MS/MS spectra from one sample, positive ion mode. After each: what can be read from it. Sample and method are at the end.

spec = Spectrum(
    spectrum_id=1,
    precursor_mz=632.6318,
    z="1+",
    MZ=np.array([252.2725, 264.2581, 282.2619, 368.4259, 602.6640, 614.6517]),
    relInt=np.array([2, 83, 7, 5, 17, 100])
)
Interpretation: The ion is C42H82NO2+. This ion alone may not settle the call. Much of the strong signal is not assigned to this ion. RT 1516 s.

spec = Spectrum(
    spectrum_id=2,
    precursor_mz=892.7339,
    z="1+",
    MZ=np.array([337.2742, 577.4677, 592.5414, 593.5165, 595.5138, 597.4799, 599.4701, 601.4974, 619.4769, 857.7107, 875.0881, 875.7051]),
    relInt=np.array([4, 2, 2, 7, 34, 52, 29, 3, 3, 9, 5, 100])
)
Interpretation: The ion is C57H98NO6+. A better scan would help confirm this. RT 1554 s.

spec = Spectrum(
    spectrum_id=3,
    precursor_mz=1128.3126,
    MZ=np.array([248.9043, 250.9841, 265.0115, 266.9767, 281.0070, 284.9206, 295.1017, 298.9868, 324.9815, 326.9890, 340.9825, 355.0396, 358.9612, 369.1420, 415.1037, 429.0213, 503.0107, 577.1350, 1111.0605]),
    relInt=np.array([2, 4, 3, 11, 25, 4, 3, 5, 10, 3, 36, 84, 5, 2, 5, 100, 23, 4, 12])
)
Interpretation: Reads as siloxane background ion. A better scan would help confirm this. RT 1520 s.

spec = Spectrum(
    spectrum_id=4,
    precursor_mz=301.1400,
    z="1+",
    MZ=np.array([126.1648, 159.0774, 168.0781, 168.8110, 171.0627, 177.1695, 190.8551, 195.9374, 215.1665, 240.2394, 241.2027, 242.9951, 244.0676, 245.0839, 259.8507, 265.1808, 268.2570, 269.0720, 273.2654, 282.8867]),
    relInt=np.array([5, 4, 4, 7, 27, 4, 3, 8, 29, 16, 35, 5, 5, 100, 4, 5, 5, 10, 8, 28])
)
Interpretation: Ion formula probably C16H22NaO4+. A better scan would help confirm this. RT 1556 s.

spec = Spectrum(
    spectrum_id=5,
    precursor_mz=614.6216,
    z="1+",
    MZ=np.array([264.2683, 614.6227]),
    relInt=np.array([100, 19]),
    assignment=["C18H34N+", "precursor"]
)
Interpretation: Tentatively the lipid Cer 42:1;O2 (C42H83NO3, [M+H-2H2O]+). RT 1511 s.

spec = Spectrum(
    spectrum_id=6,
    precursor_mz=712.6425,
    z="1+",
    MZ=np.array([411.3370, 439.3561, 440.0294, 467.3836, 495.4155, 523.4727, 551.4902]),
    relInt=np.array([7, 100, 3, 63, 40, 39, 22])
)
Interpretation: Ion formula probably C43H86NO6+. Much of the strong signal is not assigned to this ion. RT 1549 s.

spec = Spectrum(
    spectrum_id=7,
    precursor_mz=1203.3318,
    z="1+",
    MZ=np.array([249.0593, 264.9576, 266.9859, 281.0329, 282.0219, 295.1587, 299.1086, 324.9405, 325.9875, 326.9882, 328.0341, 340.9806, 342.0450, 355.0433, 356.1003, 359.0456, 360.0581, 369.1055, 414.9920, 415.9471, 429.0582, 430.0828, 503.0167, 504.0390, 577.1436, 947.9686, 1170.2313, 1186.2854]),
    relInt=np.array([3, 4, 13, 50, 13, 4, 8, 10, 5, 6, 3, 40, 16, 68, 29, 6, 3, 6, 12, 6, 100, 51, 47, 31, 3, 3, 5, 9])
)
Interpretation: Reads as siloxane background ion. A better scan would help confirm this. RT 1540 s.

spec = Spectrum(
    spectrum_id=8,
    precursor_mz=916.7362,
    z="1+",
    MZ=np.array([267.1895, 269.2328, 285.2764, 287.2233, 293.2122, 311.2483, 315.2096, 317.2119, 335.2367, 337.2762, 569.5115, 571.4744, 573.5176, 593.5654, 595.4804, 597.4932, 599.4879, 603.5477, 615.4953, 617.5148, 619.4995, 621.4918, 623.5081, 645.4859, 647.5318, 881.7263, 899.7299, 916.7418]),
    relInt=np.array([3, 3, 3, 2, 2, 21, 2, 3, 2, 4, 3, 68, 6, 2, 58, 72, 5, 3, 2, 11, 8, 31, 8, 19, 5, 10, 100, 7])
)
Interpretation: The ion is C59H98NO6+. RT 1553 s.

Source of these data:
Source: Homo sapiens
Material: plasma
Extract: modified Folch chloroform/methanol
Method: LC-MS positive mode, Orbitrap Velos, CSH column
Title: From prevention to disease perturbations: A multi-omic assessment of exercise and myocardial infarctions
